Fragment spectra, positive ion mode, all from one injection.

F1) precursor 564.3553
mz:57.070 ab:10 "C4H9+"
mz:69.070 ab:12 "C5H9+"
mz:81.070 ab:26 "C6H9+"
mz:83.086 ab:10 "C6H11+"
mz:93.070 ab:15 "C7H9+"
mz:95.086 ab:16 "C7H11+"
mz:105.070 ab:16 "C8H9+"
mz:107.086 ab:27 "C8H11+"
mz:109.102 ab:11 "C8H13+"
mz:119.085 ab:13 "C9H11+"
mz:123.117 ab:40 "C9H15+"
mz:131.086 ab:10 "C10H11+"
mz:133.101 ab:19 "C10H13+"
mz:141.128 ab:28 "C9H17O+"
mz:143.085 ab:10 "C11H11+"
mz:145.101 ab:22 "C11H13+"
mz:146.982 ab:14
mz:147.117 ab:16 "C11H15+"
mz:159.117 ab:21 "C12H15+"
mz:171.118 ab:14 "C13H15+"
mz:185.133 ab:13 "C14H17+"
mz:211.148 ab:14 "C16H19+"
mz:213.163 ab:13 "C16H21+"
mz:225.164 ab:9 "C17H21+"
mz:227.179 ab:9 "C17H23+"
mz:253.193 ab:14
mz:269.189 ab:13 "C19H25O+"
mz:325.252 ab:11
mz:377.319 ab:49
mz:386.383 ab:10
mz:395.330 ab:84
mz:413.341 ab:100
mz:431.352 ab:25
mz:466.391 ab:21
mz:475.290 ab:22
mz:493.297 ab:23 "C28H45O5S+ (loss of H9NO3)"
Identity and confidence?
Likely formula C28H50O8S ([M+NH4]+, ion C28H54NO8S+). Likely class: Steroids and steroid derivatives. Retention time: 416 s.
Possible structures for C28H50O8S [M+NH4]+ (probability): CC(CCC(C)(O)C(C)(C)OS(=O)(=O)O)C1CCC2C3C(O)CC4CC(O)CCC4(C)C3CC(O)C12C (in silico), p=0.13; none of these, p=0.87

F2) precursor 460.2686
mz:69.033 ab:6 "C4H5O+"
mz:107.085 ab:16 "C8H11+"
mz:119.085 ab:100 "C9H11+"
mz:129.054 ab:2
mz:135.080 ab:20 "C9H11O+"
mz:281.138 ab:3
mz:415.210 ab:6 "C24H31O6+ (loss of C2H7N)"
Identity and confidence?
Ion formula probably C26H38NO6+. A better scan would help confirm this. Retention time: 399 s.

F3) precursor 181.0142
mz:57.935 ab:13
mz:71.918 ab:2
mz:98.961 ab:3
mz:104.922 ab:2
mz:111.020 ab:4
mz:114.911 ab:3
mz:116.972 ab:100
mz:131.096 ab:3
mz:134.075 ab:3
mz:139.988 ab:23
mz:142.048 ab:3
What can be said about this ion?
Reads as inorganic or metal-containing ion. Retention time: 402 s.

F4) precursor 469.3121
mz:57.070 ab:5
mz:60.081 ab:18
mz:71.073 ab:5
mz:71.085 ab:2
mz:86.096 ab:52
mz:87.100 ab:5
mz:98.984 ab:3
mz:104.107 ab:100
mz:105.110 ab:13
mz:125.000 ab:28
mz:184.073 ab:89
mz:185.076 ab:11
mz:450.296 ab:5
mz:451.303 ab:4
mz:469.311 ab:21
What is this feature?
Ion formula probably C22H47NO7P+. The selected precursor is its M+1 isotope peak. Retention time: 417 s.

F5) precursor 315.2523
mz:55.054 ab:5 "C4H7+"
mz:57.070 ab:5 "C4H9+ (*CCCC)"
mz:69.070 ab:14 "C5H9+"
mz:79.054 ab:6 "C6H7+"
mz:81.070 ab:9 "C6H9+"
mz:93.070 ab:9 "C7H9+"
mz:95.049 ab:9 "C6H7O+"
mz:95.085 ab:7 "C7H11+"
mz:97.101 ab:6 "C7H13+"
mz:105.033 ab:53 "C7H5O+"
mz:121.101 ab:22 "C9H13+"
mz:139.112 ab:18 "C9H15O+"
mz:149.060 ab:100
mz:171.099 ab:5
mz:203.128 ab:44 "C10H19O4+"
mz:204.825 ab:5
mz:259.190 ab:20 "C14H27O4+ (*OC(=O)CCCCCCCCC(=O)OCCCC)"
mz:276.334 ab:5
Annotation?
[M+H]+ of C18H34O4, probably Dibutyl sebacate, CCCCOC(=O)CCCCCCCCC(=O)OCCCC. Likely class: Fatty Acyls. Retention time: 410 s.
Possible structures for C18H34O4 [M+H]+ (probability): Dibutyl sebacate, CCCCOC(=O)CCCCCCCCC(=O)OCCCC, p=0.85; 1-O-butyl 10-O-(2-methylpropyl) decanedioate, CCCCOC(=O)CCCCCCCCC(=O)OCC(C)C, p=0.04; none of these, p=0.11

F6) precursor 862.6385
mz:55.054 ab:5 "C4H7+"
mz:81.070 ab:6 "C6H9+"
mz:93.070 ab:7 "C7H9+"
mz:95.085 ab:8 "C7H11+"
mz:105.070 ab:6 "C8H9+"
mz:107.085 ab:7 "C8H11+"
mz:109.101 ab:3
mz:115.075 ab:7 "C6H11O2+"
mz:119.085 ab:10 "C9H11+"
mz:121.101 ab:6 "C9H13+"
mz:131.085 ab:5 "C10H11+"
mz:133.101 ab:9 "C10H13+"
mz:145.101 ab:6 "C11H13+"
mz:146.957 ab:3
mz:147.117 ab:6 "C11H15+"
mz:159.117 ab:9 "C12H15+"
mz:171.117 ab:3
mz:183.117 ab:4 "C14H15+"
mz:185.132 ab:5 "C14H17+"
mz:197.131 ab:4
mz:199.148 ab:9 "C15H19+"
mz:209.132 ab:6 "C16H17+"
mz:211.148 ab:4 "C16H19+"
mz:213.163 ab:7 "C16H21+"
mz:227.143 ab:9 "C16H19O+"
mz:227.178 ab:5 "C17H23+"
mz:241.195 ab:4
mz:259.169 ab:4 "C17H23O2+"
mz:261.185 ab:3
mz:319.242 ab:7 "C24H31+"
mz:337.251 ab:12 "C24H33O+"
mz:369.278 ab:100 "C25H37O2+"
mz:387.289 ab:93 "C25H39O3+"
mz:405.299 ab:14 "C25H41O4+"
mz:440.337 ab:15 "C25H46NO5+"
mz:843.194 ab:4
Identity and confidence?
[2M+NH4]+ of C25H42O5; a weak lead is Cholic Acid, Methyl Ester, COC(=O)CCC(C)C1CCC2C3C(O)CC4CC(O)CCC4(C)C3CC(O)C12C or something close to it. Likely class: Steroids and steroid derivatives. Another ion of the same compound would help confirm this. Retention time: 416 s.

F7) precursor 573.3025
mz:57.070 ab:30 "C4H9+"
mz:71.086 ab:20 "C5H11+"
mz:81.070 ab:8 "C6H9+"
mz:83.086 ab:6 "C6H11+"
mz:85.101 ab:9 "C6H13+"
mz:95.086 ab:17 "C7H11+"
mz:98.984 ab:23 "H4O4P+"
mz:123.971 ab:6
mz:155.010 ab:24 "C3H8O5P+"
mz:278.693 ab:7
mz:313.238 ab:12 "C18H33O4+"
mz:313.273 ab:100 "C19H37O3+"
Identity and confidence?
Likely the lipid LPI 16:0 (C25H49O12P, [M+H]+). Retention time: 407 s.

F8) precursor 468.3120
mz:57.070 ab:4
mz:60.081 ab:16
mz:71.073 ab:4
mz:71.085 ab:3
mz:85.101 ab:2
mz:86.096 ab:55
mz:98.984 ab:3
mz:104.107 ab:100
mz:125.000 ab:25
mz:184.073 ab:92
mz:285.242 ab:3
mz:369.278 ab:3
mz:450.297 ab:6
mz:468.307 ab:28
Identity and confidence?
Low-mass fragments fit 104.107 C5H14NO+, 86.096 C5H12N+, 60.081 C3H10N+. Possible markers: 104.107 (choline). Formula: undetermined. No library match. Retention time: 416 s.

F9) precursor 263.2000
mz:55.054 ab:34 "C4H7+"
mz:67.054 ab:43 "C5H7+"
mz:69.070 ab:26 "C5H9+"
mz:71.049 ab:12 "C4H7O+"
mz:79.054 ab:74 "C6H7+"
mz:81.070 ab:59 "C6H9+"
mz:85.065 ab:8 "C5H9O+"
mz:91.065 ab:21
mz:93.070 ab:100 "C7H9+"
mz:95.049 ab:18 "C6H7O+"
mz:95.086 ab:22 "C7H11+"
mz:105.070 ab:90 "C8H9+"
mz:107.085 ab:33 "C8H11+"
mz:117.070 ab:18 "C9H9+"
mz:119.085 ab:79 "C9H11+"
mz:121.101 ab:22 "C9H13+"
mz:129.070 ab:11 "C10H9+"
mz:131.085 ab:26 "C10H11+"
mz:133.101 ab:67 "C10H13+"
mz:135.117 ab:12 "C10H15+"
mz:143.086 ab:12 "C11H11+"
mz:147.081 ab:12 "C10H11O+"
mz:147.117 ab:34 "C11H15+"
mz:149.133 ab:16 "C11H17+"
mz:157.101 ab:12
mz:161.096 ab:25 "C11H13O+"
mz:161.133 ab:24 "C12H17+"
mz:175.112 ab:24 "C12H15O+ (loss of C5H12O)"
mz:179.107 ab:18 "C11H15O2+ (loss of C6H12)"
mz:193.123 ab:18
mz:201.164 ab:9 "C15H21+ (loss of C2H6O2)"
mz:203.180 ab:13 "C15H23+ (loss of C2H4O2)"
mz:207.139 ab:11 "C13H19O2+ (loss of C4H8)"
mz:227.181 ab:9
mz:245.190 ab:22 "C17H25O+ (loss of H2O)"
mz:263.200 ab:88 "precursor"
What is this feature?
Tentatively the lipid FA 17:3;O (C17H28O3, [M+H-H2O]+). Retention time: 414 s.

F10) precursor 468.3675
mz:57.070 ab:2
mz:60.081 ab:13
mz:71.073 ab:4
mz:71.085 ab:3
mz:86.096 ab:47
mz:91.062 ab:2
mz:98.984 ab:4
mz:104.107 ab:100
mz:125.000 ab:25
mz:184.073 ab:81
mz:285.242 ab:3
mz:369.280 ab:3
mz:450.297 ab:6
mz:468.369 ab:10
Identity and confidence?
Low-mass fragments fit 104.107 C5H14NO+, 86.096 C5H12N+, 60.081 C3H10N+. Possible markers: 104.107 (choline). Formula: undetermined. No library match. Retention time: 416 s.

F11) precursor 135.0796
mz:53.984 ab:5
mz:91.054 ab:23 "C7H7+ (loss of C2H4O)"
mz:105.070 ab:21 "C8H9+ (loss of CH2O)"
mz:107.085 ab:100 "C8H11+ (loss of CO)"
mz:129.901 ab:8
mz:135.081 ab:11 "precursor"
Which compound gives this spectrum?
Likely formula C9H10O ([M+H]+, ion C9H11O+). Likely class: Benzene and substituted derivatives. Retention time: 400 s.
Possible structures for C9H10O [M+H]+ (probability): 3,4-Dimethylbenzaldehyde, Cc1ccc(C=O)cc1C, p=0.15; 2,4-Dimethylbenzaldehyde, Cc1ccc(C=O)c(C)c1, p=0.07; 3,5-Dimethylbenzaldehyde, Cc1cc(C)cc(C=O)c1, p=0.04; none of these, p=0.74

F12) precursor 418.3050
mz:83.060 ab:5 "C4H7N2+"
mz:93.045 ab:4
mz:95.060 ab:6 "C5H7N2+"
mz:110.071 ab:100 "C5H8N3+"
mz:119.085 ab:38 "C9H11+"
mz:120.089 ab:26
mz:121.092 ab:10
mz:156.077 ab:33 "C6H10N3O2+"
mz:162.895 ab:3
mz:208.230 ab:3
mz:282.346 ab:3
mz:418.305 ab:28 "precursor"
What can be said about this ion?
Tentatively the lipid FA 18:2 amide of histidine (C24H39N3O3, [M+H]+). Retention time: 401 s.

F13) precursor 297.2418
mz:55.055 ab:17 "C4H7+"
mz:57.070 ab:17 "C4H9+"
mz:67.054 ab:59 "C5H7+"
mz:69.070 ab:10 "C5H9+"
mz:71.085 ab:63 "C5H11+"
mz:75.938 ab:6
mz:79.054 ab:14 "C6H7+"
mz:81.070 ab:65 "C6H9+"
mz:83.086 ab:15 "C6H11+"
mz:85.101 ab:20 "C6H13+"
mz:91.054 ab:18 "C7H7+"
mz:93.070 ab:18 "C7H9+"
mz:95.085 ab:56 "C7H11+"
mz:97.101 ab:10 "C7H13+"
mz:99.080 ab:51 "C6H11O+"
mz:105.070 ab:18 "C8H9+"
mz:107.086 ab:13 "C8H11+"
mz:109.101 ab:19 "C8H13+"
mz:113.096 ab:35 "C7H13O+"
mz:121.101 ab:19 "C9H13+"
mz:123.117 ab:9 "C9H15+"
mz:133.101 ab:10 "C10H13+"
mz:137.133 ab:9 "C10H17+"
mz:145.102 ab:8 "C11H13+"
mz:147.117 ab:26 "C11H15+"
mz:149.133 ab:11 "C11H17+"
mz:159.117 ab:8 "C12H15+"
mz:163.147 ab:9 "C12H19+"
mz:243.211 ab:17 "C18H27+ (loss of 3 H2O)"
mz:261.222 ab:10
mz:279.231 ab:100 "C18H31O2+ (loss of H2O)"
What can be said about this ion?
Tentatively the lipid FA 18:2;O (C18H32O3, [M+H]+). Retention time: 400 s.

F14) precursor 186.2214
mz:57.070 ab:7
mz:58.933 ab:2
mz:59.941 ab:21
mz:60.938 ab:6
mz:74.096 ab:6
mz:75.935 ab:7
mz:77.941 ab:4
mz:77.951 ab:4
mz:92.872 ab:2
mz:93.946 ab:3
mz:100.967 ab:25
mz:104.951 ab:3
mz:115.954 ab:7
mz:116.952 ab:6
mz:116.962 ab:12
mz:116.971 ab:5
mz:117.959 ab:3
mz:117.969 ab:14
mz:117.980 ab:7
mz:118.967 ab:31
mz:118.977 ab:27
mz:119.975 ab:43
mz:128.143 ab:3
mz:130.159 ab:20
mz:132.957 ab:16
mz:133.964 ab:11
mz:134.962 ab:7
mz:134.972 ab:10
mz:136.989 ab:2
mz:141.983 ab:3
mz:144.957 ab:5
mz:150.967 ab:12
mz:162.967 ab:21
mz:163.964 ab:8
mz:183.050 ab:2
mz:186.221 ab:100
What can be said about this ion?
Ion formula C12H28N+; adduct and structure open. Some main peaks are unassigned, so the spectrum may be mixed. Retention time: 398 s.

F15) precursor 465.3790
mz:52.897 ab:4
mz:58.024 ab:4
mz:67.054 ab:4 "C5H7+"
mz:70.065 ab:22 "C4H8N+"
mz:71.060 ab:6 "C3H7N2+"
mz:81.070 ab:5 "C6H9+"
mz:91.068 ab:6
mz:116.071 ab:13 "C5H10NO2+"
mz:203.150 ab:6 "C8H19N4O2+"
mz:247.259 ab:5
mz:465.379 ab:100 "precursor"
Annotation?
Ion formula probably C26H49N4O3+. Retention time: 409 s.

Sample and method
Organism: Mus musculus
Acquired on: Q Exactive
Study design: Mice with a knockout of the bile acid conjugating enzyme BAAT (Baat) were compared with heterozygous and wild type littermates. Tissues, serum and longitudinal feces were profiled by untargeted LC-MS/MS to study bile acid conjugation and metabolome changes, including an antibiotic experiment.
Extract: 70% methanol
Material: jejunum
Genotype: wild type
Project: BAAT knockout mouse metabolome
Accession: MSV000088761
